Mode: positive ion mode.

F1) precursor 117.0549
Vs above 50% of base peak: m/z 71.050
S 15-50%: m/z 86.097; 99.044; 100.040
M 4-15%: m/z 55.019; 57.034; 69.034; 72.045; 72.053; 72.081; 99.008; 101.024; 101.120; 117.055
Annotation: By mass alone: 101.024 C4H5O3+, 99.044 C5H7O2+, 72.045 C3H6NO+, 71.050 C4H7O+, 69.034 C4H5O+, 55.019 C3H3O+. Eluted at 3.8 min.

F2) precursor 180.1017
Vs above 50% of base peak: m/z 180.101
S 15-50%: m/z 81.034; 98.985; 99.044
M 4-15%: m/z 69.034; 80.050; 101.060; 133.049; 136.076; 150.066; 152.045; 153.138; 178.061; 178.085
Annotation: By mass alone: 101.060 C5H9O2+, 99.044 C5H7O2+, 81.034 C5H5O+, 80.050 C5H6N+, 69.034 C4H5O+. Eluted at 3.9 min.

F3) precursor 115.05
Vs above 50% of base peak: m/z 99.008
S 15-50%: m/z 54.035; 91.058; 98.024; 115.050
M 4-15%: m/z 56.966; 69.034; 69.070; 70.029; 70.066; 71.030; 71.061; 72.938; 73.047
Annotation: By mass alone: 98.024 C4H4NO2+, 71.061 C3H7N2+, 70.029 C3H4NO+, 69.034 C4H5O+, 54.035 C3H4N+. Eluted at 3.9 min.

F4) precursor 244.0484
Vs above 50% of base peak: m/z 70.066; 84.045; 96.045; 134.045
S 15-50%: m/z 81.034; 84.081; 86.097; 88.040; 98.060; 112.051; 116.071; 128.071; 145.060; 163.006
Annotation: By mass alone: 116.071 C5H10NO2+, 112.051 C4H6N3O+, 98.060 C5H8NO+, 96.045 C5H6NO+, 88.040 C3H6NO2+, 86.097 C5H12N+, 84.081 C5H10N+, 84.045 C4H6NO+, 81.034 C5H5O+, 70.066 C4H8N+. Eluted at 3.9 min.

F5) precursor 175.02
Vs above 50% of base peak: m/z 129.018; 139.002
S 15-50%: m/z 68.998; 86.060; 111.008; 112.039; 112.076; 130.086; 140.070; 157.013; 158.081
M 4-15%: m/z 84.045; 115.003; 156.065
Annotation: No confident match or formula. Eluted at 3.9 min.

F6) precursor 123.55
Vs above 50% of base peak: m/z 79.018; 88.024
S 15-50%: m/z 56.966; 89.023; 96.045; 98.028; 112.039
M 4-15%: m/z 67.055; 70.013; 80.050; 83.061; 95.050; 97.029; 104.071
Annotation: No confident match or formula. Eluted at 3.9 min.

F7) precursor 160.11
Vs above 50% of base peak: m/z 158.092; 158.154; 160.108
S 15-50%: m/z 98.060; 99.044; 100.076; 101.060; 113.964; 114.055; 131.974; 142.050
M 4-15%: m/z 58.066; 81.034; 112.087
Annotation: By mass alone: 114.055 C5H8NO2+, 112.087 C5H10N3+, 101.060 C5H9O2+, 100.076 C5H10NO+, 99.044 C5H7O2+, 98.060 C5H8NO+, 58.066 C3H8N+. Eluted at 3.8 min.

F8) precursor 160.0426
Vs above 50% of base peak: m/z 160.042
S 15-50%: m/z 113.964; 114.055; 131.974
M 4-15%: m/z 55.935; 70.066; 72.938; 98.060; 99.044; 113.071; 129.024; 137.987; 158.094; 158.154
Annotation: By mass alone: 114.055 C5H8NO2+, 99.044 C5H7O2+, 98.060 C5H8NO+, 70.066 C4H8N+. Eluted at 3.9 min.

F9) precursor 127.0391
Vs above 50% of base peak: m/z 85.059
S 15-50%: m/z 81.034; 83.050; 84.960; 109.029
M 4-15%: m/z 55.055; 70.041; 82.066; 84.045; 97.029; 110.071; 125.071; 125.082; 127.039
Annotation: By mass alone: 109.029 C6H5O2+, 97.029 C5H5O2+, 83.050 C5H7O+, 81.034 C5H5O+, 55.055 C4H7+. Eluted at 3.8 min.

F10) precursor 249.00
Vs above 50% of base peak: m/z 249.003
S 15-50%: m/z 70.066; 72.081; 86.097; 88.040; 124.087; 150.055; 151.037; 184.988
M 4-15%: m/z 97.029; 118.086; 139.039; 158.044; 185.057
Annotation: By mass alone: 97.029 C5H5O2+. Eluted at 3.9 min.

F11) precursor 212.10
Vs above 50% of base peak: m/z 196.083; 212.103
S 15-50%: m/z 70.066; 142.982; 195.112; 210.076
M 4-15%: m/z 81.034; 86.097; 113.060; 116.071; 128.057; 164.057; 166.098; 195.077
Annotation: By mass alone: 116.071 C5H10NO2+, 113.060 C6H9O2+, 86.097 C5H12N+, 70.066 C4H8N+. Eluted at 3.8 min.

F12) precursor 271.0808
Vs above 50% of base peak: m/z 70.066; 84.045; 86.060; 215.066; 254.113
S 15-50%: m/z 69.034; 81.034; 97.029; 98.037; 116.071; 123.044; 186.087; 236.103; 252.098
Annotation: By mass alone: 123.044 C7H7O2+, 116.071 C5H10NO2+, 97.029 C5H5O2+, 86.060 C4H8NO+, 84.045 C4H6NO+, 81.034 C5H5O+, 70.066 C4H8N+, 69.034 C4H5O+. Eluted at 3.8 min.

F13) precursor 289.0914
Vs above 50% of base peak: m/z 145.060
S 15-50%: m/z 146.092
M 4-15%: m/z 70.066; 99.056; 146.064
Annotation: By mass alone: 145.060 C5H9N2O3+, 99.056 C4H7N2O+. Eluted at 3.8 min.

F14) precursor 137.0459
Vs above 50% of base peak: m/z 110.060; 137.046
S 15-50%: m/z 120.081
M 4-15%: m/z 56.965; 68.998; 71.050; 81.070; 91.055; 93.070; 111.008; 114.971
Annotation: By mass alone: 91.055 C7H7+, 71.050 C4H7O+. Eluted at 4.0 min.

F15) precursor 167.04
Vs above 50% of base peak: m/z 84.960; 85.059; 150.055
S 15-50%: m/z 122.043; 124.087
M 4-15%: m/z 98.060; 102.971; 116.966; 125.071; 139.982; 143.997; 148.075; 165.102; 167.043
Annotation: Not annotated. Eluted at 3.9 min.

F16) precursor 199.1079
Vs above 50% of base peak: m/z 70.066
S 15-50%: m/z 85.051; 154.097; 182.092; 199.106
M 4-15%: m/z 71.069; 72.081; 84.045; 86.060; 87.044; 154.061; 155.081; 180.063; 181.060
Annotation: By mass alone: 154.097 C7H12N3O+, 87.044 C4H7O2+, 86.060 C4H8NO+, 84.045 C4H6NO+, 72.081 C4H10N+, 70.066 C4H8N+. Eluted at 3.8 min.

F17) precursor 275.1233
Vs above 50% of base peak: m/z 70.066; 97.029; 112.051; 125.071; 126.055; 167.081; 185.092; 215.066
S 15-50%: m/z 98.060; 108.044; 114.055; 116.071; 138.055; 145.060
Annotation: By mass alone: 145.060 C5H9N2O3+, 116.071 C5H10NO2+, 114.055 C5H8NO2+, 112.051 C4H6N3O+, 108.044 C6H6NO+, 98.060 C5H8NO+, 97.029 C5H5O2+, 70.066 C4H8N+. Eluted at 3.8 min.

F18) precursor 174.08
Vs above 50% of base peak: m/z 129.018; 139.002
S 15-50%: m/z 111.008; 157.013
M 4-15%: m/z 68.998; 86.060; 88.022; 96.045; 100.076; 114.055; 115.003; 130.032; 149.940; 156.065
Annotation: No confident match or formula. Eluted at 4.0 min.

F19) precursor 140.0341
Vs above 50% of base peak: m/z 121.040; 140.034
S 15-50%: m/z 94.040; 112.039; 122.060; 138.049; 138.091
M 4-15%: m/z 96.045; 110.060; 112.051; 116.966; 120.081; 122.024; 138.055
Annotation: By mass alone: 112.039 C5H6NO2+, 96.045 C5H6NO+, 94.040 C4H4N3+. Eluted at 3.8 min.

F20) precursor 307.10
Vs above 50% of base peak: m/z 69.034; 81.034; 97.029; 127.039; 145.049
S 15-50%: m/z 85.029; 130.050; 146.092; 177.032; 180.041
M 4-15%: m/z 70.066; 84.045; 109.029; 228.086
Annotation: By mass alone: 146.092 C5H12N3O2+, 130.050 C5H8NO3+, 109.029 C6H5O2+, 97.029 C5H5O2+, 85.029 C4H5O2+, 84.045 C4H6NO+, 81.034 C5H5O+, 70.066 C4H8N+, 69.034 C4H5O+. Eluted at 3.8 min.

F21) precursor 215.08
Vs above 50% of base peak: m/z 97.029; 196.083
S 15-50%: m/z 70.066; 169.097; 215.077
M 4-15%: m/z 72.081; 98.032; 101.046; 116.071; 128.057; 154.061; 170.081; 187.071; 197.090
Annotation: By mass alone: 97.029 C5H5O2+, 72.081 C4H10N+, 70.066 C4H8N+. Eluted at 3.8 min.

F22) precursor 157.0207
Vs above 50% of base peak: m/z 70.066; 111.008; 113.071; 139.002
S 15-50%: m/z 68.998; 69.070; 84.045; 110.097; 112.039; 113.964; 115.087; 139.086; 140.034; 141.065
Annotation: By mass alone: 112.039 C5H6NO2+, 84.045 C4H6NO+. Eluted at 4.0 min.

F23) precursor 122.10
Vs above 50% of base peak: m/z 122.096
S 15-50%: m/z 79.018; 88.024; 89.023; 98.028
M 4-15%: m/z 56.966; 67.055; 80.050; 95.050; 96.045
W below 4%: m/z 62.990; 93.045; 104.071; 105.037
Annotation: No confident match or formula. Eluted at 3.8 min.

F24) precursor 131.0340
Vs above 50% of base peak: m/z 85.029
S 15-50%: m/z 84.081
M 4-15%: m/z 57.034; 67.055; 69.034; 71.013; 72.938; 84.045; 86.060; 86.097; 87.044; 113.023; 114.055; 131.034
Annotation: By mass alone: 113.023 C5H5O3+, 87.044 C4H7O2+, 85.029 C4H5O2+, 71.013 C3H3O2+, 57.034 C3H5O+. Eluted at 3.8 min.

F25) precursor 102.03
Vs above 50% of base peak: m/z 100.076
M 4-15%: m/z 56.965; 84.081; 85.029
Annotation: By mass alone: 85.029 C4H5O2+. Eluted at 3.8 min.

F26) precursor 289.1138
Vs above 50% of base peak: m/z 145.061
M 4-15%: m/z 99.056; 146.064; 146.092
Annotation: The ion at 145.061 would be the monomer if this is a proton-bound dimer. By mass alone: 145.061 C5H9N2O3+, 99.056 C4H7N2O+. Eluted at 3.8 min.

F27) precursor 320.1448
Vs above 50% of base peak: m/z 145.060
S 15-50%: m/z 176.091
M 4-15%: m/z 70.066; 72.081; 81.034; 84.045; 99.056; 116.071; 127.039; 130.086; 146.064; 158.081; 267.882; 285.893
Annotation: By mass alone: 145.060 C5H9N2O3+, 99.056 C4H7N2O+, 84.045 C4H6NO+, 81.034 C5H5O+, 72.081 C4H10N+, 70.066 C4H8N+. Eluted at 3.9 min.

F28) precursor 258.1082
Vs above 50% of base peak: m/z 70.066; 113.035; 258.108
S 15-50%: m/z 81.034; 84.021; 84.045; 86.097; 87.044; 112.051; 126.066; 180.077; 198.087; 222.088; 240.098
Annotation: By mass alone: 126.066 C5H8N3O+, 113.035 C4H5N2O2+, 112.051 C4H6N3O+, 87.044 C4H7O2+, 86.097 C5H12N+, 84.045 C4H6NO+, 81.034 C5H5O+, 70.066 C4H8N+. Eluted at 3.8 min.

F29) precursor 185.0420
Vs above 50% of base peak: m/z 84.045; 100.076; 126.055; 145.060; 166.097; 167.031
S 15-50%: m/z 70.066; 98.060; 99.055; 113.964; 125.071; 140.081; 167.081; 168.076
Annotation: No confident match or formula. Eluted at 3.8 min.

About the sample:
Species: Nostoc punctiforme
Instrument: Q Exactive
Preparation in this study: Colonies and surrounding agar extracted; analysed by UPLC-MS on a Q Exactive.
Sample: genotype: wild type; medium: BG110 agar (no nitrogen); extract: colony and surrounding agar; strain: ATCC 29133 (PCC 73102)
Dataset: Nostoc punctiforme ATCC 29133
MassIVE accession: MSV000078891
